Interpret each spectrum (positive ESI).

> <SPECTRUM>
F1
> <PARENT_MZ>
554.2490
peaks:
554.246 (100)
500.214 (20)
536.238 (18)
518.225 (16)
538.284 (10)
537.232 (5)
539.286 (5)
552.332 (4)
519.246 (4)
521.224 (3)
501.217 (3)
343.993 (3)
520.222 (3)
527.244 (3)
Ranked ion formulas (unconfirmed): C25H42NNaO9P+ (score 0.22, explains 60%). Neutral losses: H2O to 536.238. RT = 5.7 min

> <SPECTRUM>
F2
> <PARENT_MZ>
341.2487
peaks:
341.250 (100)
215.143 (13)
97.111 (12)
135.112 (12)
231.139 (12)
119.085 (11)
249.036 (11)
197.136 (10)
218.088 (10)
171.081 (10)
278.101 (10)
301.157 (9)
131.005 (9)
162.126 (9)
Tentative composition C23H33O2+. RT = 6.1 min

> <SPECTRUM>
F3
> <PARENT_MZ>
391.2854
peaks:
373.275 (100) [C24H37O3+]
391.286 (88) [C24H39O4+ (precursor)]
355.264 (66) [C24H35O2+]
356.269 (19)
159.117 (18) [C12H15+]
374.284 (15)
135.116 (11) [C10H15+]
337.253 (9) [C24H33O+]
133.102 (8) [C10H13+]
195.138 (7) [C12H19O2+]
199.145 (6)
161.131 (6)
147.119 (6)
215.180 (5) [C16H23+]
Tentatively cholic acid, CC(CCC(=O)O)C1CCC2C3C(O)CC4CC(O)CCC4(C)C3CC(O)C12C or a related isomer (C24H40O5, [M+H-H2O]+). Likely class: Steroids and steroid derivatives. RT = 6.3 min.
Possible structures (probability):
3beta-Hydroxy-11-oxo-5beta-cholan-24-oic Acid, CC(CCC(=O)O)C1CCC2C3CCC4CC(O)CCC4(C)C3C(=O)CC12C as [M+H]+, p=6%
cholic acid, CC(CCC(=O)O)C1CCC2C3C(O)CC4CC(O)CCC4(C)C3CC(O)C12C as [M+H-H2O]+, p=4%
3a,7k-chenodeoxy-cholic-acid, CC(CCC(=O)O)C1CCC2C3C(=O)CC4CC(O)CCC4(C)C3CCC12C as [M+H]+, p=4%
something else, p=86%

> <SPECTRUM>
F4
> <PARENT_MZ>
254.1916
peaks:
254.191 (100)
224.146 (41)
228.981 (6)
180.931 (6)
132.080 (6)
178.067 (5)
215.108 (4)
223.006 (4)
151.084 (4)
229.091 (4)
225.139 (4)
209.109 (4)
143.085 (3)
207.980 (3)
Tentative composition C18H24N+. A better scan would help confirm this. RT = 5.3 min

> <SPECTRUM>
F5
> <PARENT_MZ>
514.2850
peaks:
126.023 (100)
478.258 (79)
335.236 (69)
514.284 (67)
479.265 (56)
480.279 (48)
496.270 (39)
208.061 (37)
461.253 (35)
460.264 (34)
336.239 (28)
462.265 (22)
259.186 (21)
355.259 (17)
Ion formula C26H44NO7S+; adduct and structure open. RT = 5.5 min

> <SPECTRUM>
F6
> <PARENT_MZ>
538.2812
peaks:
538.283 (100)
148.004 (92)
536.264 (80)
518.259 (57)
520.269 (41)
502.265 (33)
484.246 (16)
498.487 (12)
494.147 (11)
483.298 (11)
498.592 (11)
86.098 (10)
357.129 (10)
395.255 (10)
Ion C26H45NNaO7S+, likely [M+Na]+ of C26H45NO7S; structure open. RT = 5.3 min

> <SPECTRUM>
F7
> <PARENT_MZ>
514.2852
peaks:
478.263 (100) [C26H40NO5S+]
460.254 (65) [C26H38NO4S+]
496.277 (50) [C26H42NO6S+]
335.240 (44)
514.288 (43) [C26H44NO7S+ (precursor)]
480.274 (42)
479.266 (39)
126.022 (25) [C2H8NO3S+]
353.250 (21)
497.278 (20)
461.255 (18) [C23H41O7S+]
378.173 (16)
227.146 (15) [C13H23OS+]
462.252 (14) [C22H40NO7S+]
[M+H]+ of C26H43NO7S; best candidate, uncertain: 7-oxo-taurodeoxycholate, CC(CCC(=O)NCCS(=O)(=O)O)C1CCC2C3C(=O)CC4CC(O)CCC4(C)C3CC(O)C12C. Likely class: Steroids and steroid derivatives. RT = 5.5 min.
Possible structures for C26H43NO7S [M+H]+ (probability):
7-oxo-taurodeoxycholate, CC(CCC(=O)NCCS(=O)(=O)O)C1CCC2C3C(=O)CC4CC(O)CCC4(C)C3CC(O)C12C, p=54%
something else, p=46%

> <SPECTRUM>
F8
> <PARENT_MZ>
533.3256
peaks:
462.268 (100) [C26H40NO4S+]
498.288 (75) [C26H44NO6S+]
516.298 (47) [C26H46NO7S+]
337.258 (41)
480.277 (36) [C26H42NO5S+]
463.271 (31)
500.216 (23)
518.226 (17)
533.325 (17) [C26H49N2O7S+ (precursor)]
148.003 (15)
464.264 (14)
481.238 (14)
319.240 (13)
517.306 (13)
[M+NH4]+ of C26H45NO7S; probably Taurocholic acid, CC(CCC(=O)NCCS(=O)(=O)O)C1CCC2C3C(O)CC4CC(O)CCC4(C)C3CC(O)C12C or a near isomer. Likely class: Steroids and steroid derivatives. RT = 5.6 min.
Possible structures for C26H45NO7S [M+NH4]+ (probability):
Taurocholic acid, CC(CCC(=O)NCCS(=O)(=O)O)C1CCC2C3C(O)CC4CC(O)CCC4(C)C3CC(O)C12C, p=38%
CC(CCC(=O)NCCS(=O)(=O)O)C1CCC2C3(O)CCC4CC(O)CCC4(C)C3CC(O)C12C, p=9%
CC(CCC(=O)NCCS(=O)(=O)O)C1CCC2C3C(O)CC4CC(O)CCC4(C)C3(O)CCC12C, p=5%
CC1CC(O)CC2CC(O)C3C(CC(O)C4(C)C(C(C)CCC(=O)NCCS(=O)(=O)O)CCC34)C12, p=5%
CC(CCC(=O)NCCS(=O)(=O)O)C1C(O)CC2C3C(O)CC4CC(O)CCC4(C)C3CCC21C, p=4%
something else, p=39%

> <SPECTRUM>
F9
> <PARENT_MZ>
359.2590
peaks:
341.247 (100) [C23H33O2+]
359.259 (41) [C23H35O3+ (precursor)]
342.248 (24)
231.138 (7) [C15H19O2+]
213.131 (6)
199.147 (6)
323.241 (6)
281.227 (6) [C21H29+]
213.164 (6) [C16H21+]
255.212 (5) [C19H27+]
83.086 (5) [C6H11+]
254.209 (4)
161.129 (4)
193.129 (4)
Tentatively Norcholic acid, CC(CC(=O)O)C1CCC2C3C(O)CC4CC(O)CCC4(C)C3CC(O)C12C or a related isomer (C23H38O5, [M+H-2H2O]+). Likely class: Steroids and steroid derivatives. RT = 6.1 min.
Possible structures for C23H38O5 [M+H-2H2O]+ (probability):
Norcholic acid, CC(CC(=O)O)C1CCC2C3C(O)CC4CC(O)CCC4(C)C3CC(O)C12C, p=43%
Noravicholic acid, CC(CC(=O)O)C1C(O)CC2C3C(O)CC4CC(O)CCC4(C)C3CCC21C, p=32%
something else, p=25%

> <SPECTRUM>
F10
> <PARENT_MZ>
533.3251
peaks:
462.269 (100) [C26H40NO4S+]
516.297 (77) [C26H46NO7S+]
498.288 (66) [C26H44NO6S+]
463.272 (38)
480.276 (29) [C26H42NO5S+]
337.253 (29)
533.323 (25) [C26H49N2O7S+ (precursor)]
481.741 (24)
148.004 (23)
126.020 (22)
171.118 (18) [C13H15+]
208.067 (17)
499.290 (16)
481.252 (14)
[M+NH4]+ of C26H45NO7S; probably Taurocholic acid, CC(CCC(=O)NCCS(=O)(=O)O)C1CCC2C3C(O)CC4CC(O)CCC4(C)C3CC(O)C12C or a near isomer. Likely class: Steroids and steroid derivatives. RT = 5.7 min.
Possible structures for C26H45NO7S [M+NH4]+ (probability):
Taurocholic acid, CC(CCC(=O)NCCS(=O)(=O)O)C1CCC2C3C(O)CC4CC(O)CCC4(C)C3CC(O)C12C, p=37%
CC(CCC(=O)NCCS(=O)(=O)O)C1CCC2C3(O)CCC4CC(O)CCC4(C)C3CC(O)C12C, p=9%
CC(CCC(=O)NCCS(=O)(=O)O)C1CCC2C3C(O)CC4CC(O)CCC4(C)C3(O)CCC12C, p=5%
CC1CC(O)CC2CC(O)C3C(CC(O)C4(C)C(C(C)CCC(=O)NCCS(=O)(=O)O)CCC34)C12, p=5%
CC(CCC(=O)NCCS(=O)(=O)O)C1C(O)CC2C3C(O)CC4CC(O)CCC4(C)C3CCC21C, p=4%
something else, p=40%

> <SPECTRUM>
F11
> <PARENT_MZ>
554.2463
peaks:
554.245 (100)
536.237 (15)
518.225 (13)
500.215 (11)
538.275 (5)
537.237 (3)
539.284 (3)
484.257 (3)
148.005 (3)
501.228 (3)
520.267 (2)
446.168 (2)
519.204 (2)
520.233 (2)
Neutral losses: H2O to 536.237, 2 H2O to 518.225, 3 H2O to 500.215. RT = 5.7 min

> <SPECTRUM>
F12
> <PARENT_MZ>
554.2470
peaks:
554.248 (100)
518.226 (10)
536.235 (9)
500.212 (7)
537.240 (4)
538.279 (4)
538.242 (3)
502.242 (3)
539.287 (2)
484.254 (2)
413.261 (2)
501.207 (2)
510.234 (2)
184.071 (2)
Neutral losses: H2O to 536.235, 2 H2O to 518.226. RT = 5.7 min

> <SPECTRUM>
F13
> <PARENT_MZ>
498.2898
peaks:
480.276 (100) [C26H42NO5S+]
462.271 (96) [C26H40NO4S+]
464.284 (55)
147.118 (33) [C11H15+]
126.025 (28)
337.252 (25) [C24H33O+]
463.268 (21)
498.286 (21) [C26H44NO6S+ (precursor)]
248.096 (17) [C10H18NO4S+]
173.095 (15) [C12H13O+]
208.064 (14) [C7H14NO4S+]
462.104 (14)
157.098 (14)
338.262 (14)
Ion C26H44NO6S+, likely [M+H]+ of C26H43NO6S; structure open. Likely class: Steroids and steroid derivatives. RT = 5.8 min

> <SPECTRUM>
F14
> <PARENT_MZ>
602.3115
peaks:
602.313 (100) [C28H48N3O9S+ (precursor)]
179.048 (28) [C5H11N2O3S+]
189.114 (25) [C9H17O4+]
473.275 (21) [C24H41O9+]
308.093 (16)
175.153 (12) [C10H23S+]
403.163 (11)
293.211 (10) [C18H29O3+]
527.283 (10) [C26H43N2O7S+]
309.096 (9)
196.810 (9)
324.979 (8)
492.130 (8)
585.298 (8)
Tentative composition C28H48N3O9S+. This spectrum alone may not be enough to confirm it. RT = 6.0 min

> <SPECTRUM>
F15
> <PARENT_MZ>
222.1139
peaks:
222.114 (100) [C12H16NO3+ (precursor)]
194.119 (61) [C11H16NO2+]
110.060 (34) [C6H8NO+]
138.056 (16) [C7H8NO2+]
149.015 (15)
148.116 (14)
166.052 (10)
204.101 (10) [C12H14NO2+]
167.029 (9)
131.003 (9)
195.121 (9)
112.026 (7)
193.020 (7)
119.001 (6)
Ion C12H16NO3+, likely [M+H]+ of C12H15NO3; structure open. RT = 5.9 min.
Possible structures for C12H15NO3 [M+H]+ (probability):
CCC(C)C1C(=O)OCc2ccc(C=O)n21, p=15%
CC(C)CC1C(=O)OCc2ccc(C=O)n21, p=6%
[2-(pentanoylamino)phenyl] formate, CCCCC(=O)Nc1ccccc1OC=O, p=4%
something else, p=75%

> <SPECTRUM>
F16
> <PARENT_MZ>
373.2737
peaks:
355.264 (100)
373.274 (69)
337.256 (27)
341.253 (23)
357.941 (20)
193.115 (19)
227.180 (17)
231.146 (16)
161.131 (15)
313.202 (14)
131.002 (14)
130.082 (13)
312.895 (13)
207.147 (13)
Ion formula C24H37O3+; adduct and structure open. Some main peaks are unassigned, so the spectrum may be mixed. RT = 6.1 min

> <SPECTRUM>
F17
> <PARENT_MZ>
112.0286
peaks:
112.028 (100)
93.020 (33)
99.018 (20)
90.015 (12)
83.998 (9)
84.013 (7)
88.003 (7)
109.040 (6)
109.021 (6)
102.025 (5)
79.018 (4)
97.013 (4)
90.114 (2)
Neutral losses: C2H4 to 83.998. RT = 5.3 min

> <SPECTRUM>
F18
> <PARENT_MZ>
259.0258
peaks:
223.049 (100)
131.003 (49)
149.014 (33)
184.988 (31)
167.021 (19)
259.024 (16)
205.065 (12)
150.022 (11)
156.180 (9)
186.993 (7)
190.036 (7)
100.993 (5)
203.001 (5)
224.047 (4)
Reads as metal adduct ion. RT = 6.3 min

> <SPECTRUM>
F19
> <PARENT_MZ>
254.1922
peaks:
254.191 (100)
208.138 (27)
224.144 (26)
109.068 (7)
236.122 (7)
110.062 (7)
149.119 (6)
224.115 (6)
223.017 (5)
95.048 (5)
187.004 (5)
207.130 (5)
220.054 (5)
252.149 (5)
Tentative composition C18H24N+. A better scan would help confirm this. RT = 5.4 min

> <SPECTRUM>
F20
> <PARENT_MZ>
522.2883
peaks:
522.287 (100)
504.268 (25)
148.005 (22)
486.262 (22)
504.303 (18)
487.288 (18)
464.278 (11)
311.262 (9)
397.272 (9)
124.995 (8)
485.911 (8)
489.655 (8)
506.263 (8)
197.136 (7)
Tentative composition C26H45NNaO6S+. RT = 6.3 min

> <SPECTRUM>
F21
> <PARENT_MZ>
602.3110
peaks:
602.317 (100) [C28H48N3O9S+ (precursor)]
308.093 (30)
162.021 (23)
473.279 (17)
277.217 (17) [C18H29O2+]
179.049 (16)
125.097 (14) [C8H13O+]
474.278 (12)
526.502 (11)
509.252 (11)
129.067 (11) [C5H9N2O2+]
527.232 (10) [C26H39O9S+]
141.072 (9) [C8H13S+]
189.114 (9)
Tentative composition C28H48N3O9S+. This spectrum alone may not be enough to confirm it. RT = 6.0 min

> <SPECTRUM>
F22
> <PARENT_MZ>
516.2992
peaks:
480.278 (100) [C26H42NO5S+]
496.275 (77)
126.023 (59) [C2H8NO3S+]
462.266 (38) [C26H40NO4S+]
481.278 (26)
498.287 (26) [C26H44NO6S+]
497.274 (19)
478.261 (16)
353.249 (11) [C24H33O2+]
335.241 (11) [C21H35OS+]
337.258 (10)
460.248 (8)
185.134 (7) [C14H17+]
514.285 (7)
[M+H]+ of C26H45NO7S; probably taurohyocholic acid, CC(CCC(=O)NCCS(=O)(=O)O)C1CCC2C3C(O)C(O)C4CC(O)CCC4(C)C3CCC12C or a near isomer. Likely class: Steroids and steroid derivatives. RT = 5.3 min.
Possible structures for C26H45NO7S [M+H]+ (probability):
taurohyocholic acid, CC(CCC(=O)NCCS(=O)(=O)O)C1CCC2C3C(O)C(O)C4CC(O)CCC4(C)C3CCC12C, p=18%
CC(CCC(=O)NCCS(=O)(=O)O)C1CCC2C3CC(O)C4CC(O)CCC4(C)C3CC(O)C12C, p=5%
CC(CCC(=O)NCCS(=O)(=O)O)C1CCC2C3(O)CCC4CC(O)CCC4(C)C3CC(O)C12C, p=3%
something else, p=74%

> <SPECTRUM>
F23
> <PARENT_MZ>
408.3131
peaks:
354.278 (100)
372.295 (65)
337.256 (54) [C24H33O+]
227.150 (32)
355.287 (21) [C21H39O4+]
319.241 (18) [C24H31+]
185.130 (18)
390.306 (17)
209.133 (17) [C16H17+]
354.235 (16)
199.145 (14)
161.135 (13)
213.171 (13)
224.854 (13)
Ion C24H42NO4+, likely [M+H]+ of C24H41NO4; structure open. Likely class: Steroids and steroid derivatives. RT = 6.0 min.
Possible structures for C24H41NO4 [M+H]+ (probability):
CC(CCC(N)=O)C1CCC2C3C(O)CC4CC(O)CCC4(C)C3CC(O)C12C, p=31%
CC(CCC(N)=O)C1CCC2C3C(O)C(O)C4CC(O)CCC4(C)C3CCC12C (in silico), p=7%
CC(CCC(=O)O)C1CCC2C3C(O)CC4CC(N)CCC4(C)C3CC(O)C12C, p=4%
something else, p=58%

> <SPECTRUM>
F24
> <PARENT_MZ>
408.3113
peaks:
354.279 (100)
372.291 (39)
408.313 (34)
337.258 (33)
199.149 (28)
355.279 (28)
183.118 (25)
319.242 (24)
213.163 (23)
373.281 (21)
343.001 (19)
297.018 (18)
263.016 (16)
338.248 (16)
Ion C24H42NO4+, likely [M+H]+ of C24H41NO4; structure open. RT = 6.1 min

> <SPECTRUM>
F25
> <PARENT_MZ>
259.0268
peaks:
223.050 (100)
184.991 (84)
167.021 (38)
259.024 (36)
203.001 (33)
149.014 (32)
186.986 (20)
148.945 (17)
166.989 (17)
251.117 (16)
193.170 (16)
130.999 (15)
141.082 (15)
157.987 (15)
Probably not a sample metabolite as such: iron adduct ion, FeC9H15O5+. A better scan would help confirm this. RT = 6.4 min

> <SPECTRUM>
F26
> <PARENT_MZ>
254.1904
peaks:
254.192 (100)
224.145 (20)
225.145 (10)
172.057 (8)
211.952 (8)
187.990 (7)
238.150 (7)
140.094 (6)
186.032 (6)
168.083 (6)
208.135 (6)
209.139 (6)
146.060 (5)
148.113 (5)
Tentative composition C18H24N+. A better scan would help confirm this. RT = 5.3 min

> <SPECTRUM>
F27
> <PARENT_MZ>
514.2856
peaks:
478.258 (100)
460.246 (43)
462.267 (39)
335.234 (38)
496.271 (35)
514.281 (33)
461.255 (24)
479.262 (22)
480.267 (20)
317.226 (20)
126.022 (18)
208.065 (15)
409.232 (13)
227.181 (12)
Ion C26H44NO7S+, likely [M+H]+ of C26H43NO7S; structure open. RT = 5.5 min

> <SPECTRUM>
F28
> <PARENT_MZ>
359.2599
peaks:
341.249 (100) [C23H33O2+]
342.253 (29)
171.118 (21) [C13H15+]
359.257 (18) [C23H35O3+ (precursor)]
239.178 (11) [C18H23+]
211.150 (9) [C16H19+]
233.162 (7)
213.169 (7)
323.236 (7) [C23H31O+]
185.135 (7)
231.096 (7)
357.143 (7)
224.063 (6)
343.256 (6)
Ion C23H35O3+, likely [M+H]+ of C23H34O3; structure open. Likely class: Steroids and steroid derivatives. RT = 6.1 min

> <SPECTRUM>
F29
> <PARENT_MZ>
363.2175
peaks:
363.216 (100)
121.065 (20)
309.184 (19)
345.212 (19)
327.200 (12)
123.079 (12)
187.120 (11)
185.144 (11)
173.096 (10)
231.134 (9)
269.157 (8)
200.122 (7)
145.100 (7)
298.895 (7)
Ion C21H31O5+, likely [M+H]+ of C21H30O5; structure open. RT = 5.4 min

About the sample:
Species: Mus musculus
Instrument: Bruker impact HD (Q-TOF)
Sample: time: embryonic day 17.5; material: maternal liver
Study: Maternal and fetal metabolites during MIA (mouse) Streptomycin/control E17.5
